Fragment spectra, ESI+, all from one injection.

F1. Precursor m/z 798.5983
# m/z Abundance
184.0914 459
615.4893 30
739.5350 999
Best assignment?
Tentative composition C45H85NO8P+. This scan alone may not settle the call. Some main peaks are unassigned, so the spectrum may be mixed. Retention 1236 s.

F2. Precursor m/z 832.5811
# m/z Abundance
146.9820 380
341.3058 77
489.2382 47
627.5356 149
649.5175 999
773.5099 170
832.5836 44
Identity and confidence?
A weak lead: PC 38:4, C46H84NO8P, [M+Na]+. Retention 1244 s.
Annotated peaks: m/z 146.9820 C2H5NaO4P+; m/z 341.3058 C21H41O3+; m/z 489.2382 C25H39NaO6P+; m/z 773.5099 C43H75NaO8P+ (loss of C3H9N); m/z 832.5836 C46H84NNaO8P+ precursor

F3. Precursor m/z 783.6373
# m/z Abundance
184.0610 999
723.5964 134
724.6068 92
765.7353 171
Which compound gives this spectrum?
Tentative composition C45H88N2O6P+. This scan alone may not settle the call. Retention 1248 s.

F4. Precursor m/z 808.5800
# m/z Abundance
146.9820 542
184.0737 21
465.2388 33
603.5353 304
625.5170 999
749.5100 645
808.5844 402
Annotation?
Tentative composition C44H84NNaO8P+. Class: Glycerophospholipids. Retention 1254 s.
Annotated peaks: m/z 146.9820 C2H5NaO4P+; m/z 749.5100 C41H75NaO8P+ (loss of C3H9N); m/z 808.5844 C44H84NNaO8P+ precursor

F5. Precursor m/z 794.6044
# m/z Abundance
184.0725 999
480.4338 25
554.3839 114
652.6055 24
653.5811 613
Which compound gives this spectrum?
Tentative composition C46H85NO7P+. Retention 1268 s.
Annotated peaks: m/z 184.0725 C5H15NO4P+

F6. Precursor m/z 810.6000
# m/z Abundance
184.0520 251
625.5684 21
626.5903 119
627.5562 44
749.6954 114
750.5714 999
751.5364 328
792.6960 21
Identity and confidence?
Tentative composition C46H85NO8P+. This scan alone may not settle the call. Some main peaks are unassigned, so the spectrum may be mixed. Retention 1269 s.

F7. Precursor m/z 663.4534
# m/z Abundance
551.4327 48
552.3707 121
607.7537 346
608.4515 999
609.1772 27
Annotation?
Ion formula C42H64O4P+; adduct and structure open. This scan alone may not settle the call. Some main peaks are unassigned, so the spectrum may be mixed. Retention 1273 s.

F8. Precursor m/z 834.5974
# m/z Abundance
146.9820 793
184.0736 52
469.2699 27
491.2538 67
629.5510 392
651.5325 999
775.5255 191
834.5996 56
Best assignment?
Tentative composition C46H86NNaO8P+. Retention 1292 s.
Annotated peaks: m/z 146.9820 C2H5NaO4P+; m/z 491.2538 C25H41NaO6P+; m/z 775.5255 C43H77NaO8P+ (loss of C3H9N); m/z 834.5996 C46H86NNaO8P+ precursor

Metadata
Source: Homo sapiens
Instrument: LTQ Velos ETD
Run details: material: blood plasma; clinical group: undiagnosed disease network participant (proband or relative); method: LC-MS/MS lipidomics positive mode
Title: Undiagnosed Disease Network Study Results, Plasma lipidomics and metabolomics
